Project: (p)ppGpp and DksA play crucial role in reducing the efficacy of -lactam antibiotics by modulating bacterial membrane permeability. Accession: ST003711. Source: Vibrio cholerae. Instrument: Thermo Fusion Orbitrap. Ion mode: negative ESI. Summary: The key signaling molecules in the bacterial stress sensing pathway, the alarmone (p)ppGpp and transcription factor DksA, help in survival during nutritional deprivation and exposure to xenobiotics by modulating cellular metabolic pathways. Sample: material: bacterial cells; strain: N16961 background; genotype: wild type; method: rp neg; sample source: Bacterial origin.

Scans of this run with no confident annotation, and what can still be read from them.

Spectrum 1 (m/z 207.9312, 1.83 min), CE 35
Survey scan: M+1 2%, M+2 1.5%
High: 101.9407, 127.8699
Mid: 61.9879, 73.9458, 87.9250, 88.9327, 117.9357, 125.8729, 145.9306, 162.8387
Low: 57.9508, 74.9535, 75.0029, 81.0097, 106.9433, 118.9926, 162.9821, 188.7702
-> Likely inorganic or metal-containing ion.

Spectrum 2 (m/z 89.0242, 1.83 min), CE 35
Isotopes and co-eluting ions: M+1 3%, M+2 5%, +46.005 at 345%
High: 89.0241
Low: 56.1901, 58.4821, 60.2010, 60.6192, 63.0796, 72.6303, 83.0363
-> The ion is C3H5O3-. A better scan would help confirm this.

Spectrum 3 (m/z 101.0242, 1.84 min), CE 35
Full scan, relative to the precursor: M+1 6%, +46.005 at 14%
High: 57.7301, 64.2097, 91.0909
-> The ion is C4H5O3-. A better scan would help confirm this. Much of the strong signal is not assigned to this ion.

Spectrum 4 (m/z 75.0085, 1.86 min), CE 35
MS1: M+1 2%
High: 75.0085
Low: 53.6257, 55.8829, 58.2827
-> The ion is C2H3O3-. A better scan would help confirm this.

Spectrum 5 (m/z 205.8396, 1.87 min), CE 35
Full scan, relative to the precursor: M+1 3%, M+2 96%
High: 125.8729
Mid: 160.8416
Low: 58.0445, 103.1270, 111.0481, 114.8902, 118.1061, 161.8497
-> Likely inorganic or metal-containing ion.

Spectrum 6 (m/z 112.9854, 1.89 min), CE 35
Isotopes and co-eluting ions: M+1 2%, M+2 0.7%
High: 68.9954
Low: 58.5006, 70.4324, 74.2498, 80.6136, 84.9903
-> [M-H]- of C2HF3O2, probably Trifluoroacetic acid, O=C(O)C(F)(F)F. Class: Carboxylic acids and derivatives.
Peak assignments: m/z 84.9903 CF3O- loss of CO; m/z 68.9954 CF3- loss of CO2
Chance of each structure for C2HF3O2 [M-H]-: Trifluoroacetic acid, O=C(O)C(F)(F)F, p=0.81; other, p=0.19

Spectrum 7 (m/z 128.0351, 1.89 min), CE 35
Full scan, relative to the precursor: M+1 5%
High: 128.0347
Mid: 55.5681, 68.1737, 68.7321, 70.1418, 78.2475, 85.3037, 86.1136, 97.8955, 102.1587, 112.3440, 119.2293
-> Ion formula probably C5H6NO3-. May be an in-source fragment. Much of the strong signal is not assigned to this ion.

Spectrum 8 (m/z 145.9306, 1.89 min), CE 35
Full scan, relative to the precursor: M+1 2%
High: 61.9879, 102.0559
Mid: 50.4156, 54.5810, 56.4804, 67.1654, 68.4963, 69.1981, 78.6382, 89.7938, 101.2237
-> Likely inorganic or metal-containing ion. A better scan would help confirm this.

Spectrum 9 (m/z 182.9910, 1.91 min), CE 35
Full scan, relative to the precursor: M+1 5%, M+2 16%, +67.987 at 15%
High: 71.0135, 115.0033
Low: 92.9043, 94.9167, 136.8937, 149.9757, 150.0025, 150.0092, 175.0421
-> Tentatively Fumaric acid, O=C(O)C=CC(=O)O (C4H4O4, [M-H+HCOONa]-). Another ion of the same compound would help confirm this.
Peak assignments: m/z 115.0033 C4H3O4- loss of CHNaO2; m/z 71.0135 C3H3O2-

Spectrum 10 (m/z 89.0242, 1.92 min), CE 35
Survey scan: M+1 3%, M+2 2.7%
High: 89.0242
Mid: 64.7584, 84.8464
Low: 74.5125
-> The ion is C3H5O3-. A better scan would help confirm this.

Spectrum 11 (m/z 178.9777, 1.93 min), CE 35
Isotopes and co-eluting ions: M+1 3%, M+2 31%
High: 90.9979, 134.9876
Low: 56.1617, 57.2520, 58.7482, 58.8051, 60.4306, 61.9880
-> Likely inorganic or metal-containing ion. A better scan would help confirm this.

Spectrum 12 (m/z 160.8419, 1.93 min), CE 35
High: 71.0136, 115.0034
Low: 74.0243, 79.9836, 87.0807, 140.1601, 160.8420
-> No formula scored well. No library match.

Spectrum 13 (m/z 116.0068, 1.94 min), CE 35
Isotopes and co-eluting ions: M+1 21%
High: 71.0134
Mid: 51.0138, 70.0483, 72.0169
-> Tentatively Fumaric acid, O=C(O)C=CC(=O)O (C4H4O4, [M-H]-). What was isolated is the M+1 isotope of that ion.

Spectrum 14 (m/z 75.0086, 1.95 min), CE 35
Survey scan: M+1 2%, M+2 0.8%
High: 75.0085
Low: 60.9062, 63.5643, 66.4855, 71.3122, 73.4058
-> The ion is C2H3O3-. A better scan would help confirm this.

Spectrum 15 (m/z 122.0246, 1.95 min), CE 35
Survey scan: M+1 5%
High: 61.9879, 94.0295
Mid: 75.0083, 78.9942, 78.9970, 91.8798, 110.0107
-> Ion formula probably C6H4NO2-. A better scan would help confirm this. Much of the strong signal is not assigned to this ion.

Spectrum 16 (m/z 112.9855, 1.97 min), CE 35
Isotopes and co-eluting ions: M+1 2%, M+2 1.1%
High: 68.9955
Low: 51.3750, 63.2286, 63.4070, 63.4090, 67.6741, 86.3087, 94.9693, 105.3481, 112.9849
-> [M-H]- of C2HF3O2, probably Trifluoroacetic acid, O=C(O)C(F)(F)F. Class: Carboxylic acids and derivatives. A better scan would help confirm this.
Peak assignments: m/z 112.9849 C2F3O2- (precursor); m/z 68.9955 CF3- loss of CO2
Chance of each structure for C2HF3O2 [M-H]-: Trifluoroacetic acid, O=C(O)C(F)(F)F, p=0.77; other, p=0.23

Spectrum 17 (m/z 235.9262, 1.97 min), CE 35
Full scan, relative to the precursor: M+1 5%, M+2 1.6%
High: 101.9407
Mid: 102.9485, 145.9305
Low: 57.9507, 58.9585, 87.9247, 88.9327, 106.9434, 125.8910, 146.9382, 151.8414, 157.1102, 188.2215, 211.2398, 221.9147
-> Likely inorganic or metal-containing ion.

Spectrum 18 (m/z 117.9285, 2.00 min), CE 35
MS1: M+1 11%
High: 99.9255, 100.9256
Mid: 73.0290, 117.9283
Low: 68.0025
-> Likely inorganic or metal-containing ion.

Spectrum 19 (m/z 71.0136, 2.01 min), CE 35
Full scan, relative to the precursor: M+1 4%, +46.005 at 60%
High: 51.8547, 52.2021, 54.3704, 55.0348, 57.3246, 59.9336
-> Ion formula probably C3H3O2-. May be an in-source fragment. Much of the strong signal is not assigned to this ion.

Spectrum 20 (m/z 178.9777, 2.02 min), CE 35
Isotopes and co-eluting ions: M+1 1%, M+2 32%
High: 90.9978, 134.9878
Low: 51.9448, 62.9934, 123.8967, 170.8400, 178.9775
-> Likely inorganic or metal-containing ion. A better scan would help confirm this.

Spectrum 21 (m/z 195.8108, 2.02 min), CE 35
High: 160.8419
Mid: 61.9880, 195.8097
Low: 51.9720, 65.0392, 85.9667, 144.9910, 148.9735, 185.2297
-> Likely inorganic or metal-containing ion. A better scan would help confirm this.

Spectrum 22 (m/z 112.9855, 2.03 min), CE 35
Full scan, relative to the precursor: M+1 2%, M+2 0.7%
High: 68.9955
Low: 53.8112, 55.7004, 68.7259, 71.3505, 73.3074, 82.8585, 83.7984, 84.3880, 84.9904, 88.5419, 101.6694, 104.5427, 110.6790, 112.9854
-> [M-H]- of C2HF3O2, probably Trifluoroacetic acid, O=C(O)C(F)(F)F. Class: Carboxylic acids and derivatives.
Peak assignments: m/z 112.9854 C2F3O2- (precursor); m/z 84.9904 CF3O- loss of CO; m/z 68.9955 CF3- loss of CO2
Chance of each structure for C2HF3O2 [M-H]-: Trifluoroacetic acid, O=C(O)C(F)(F)F, p=0.81; other, p=0.19
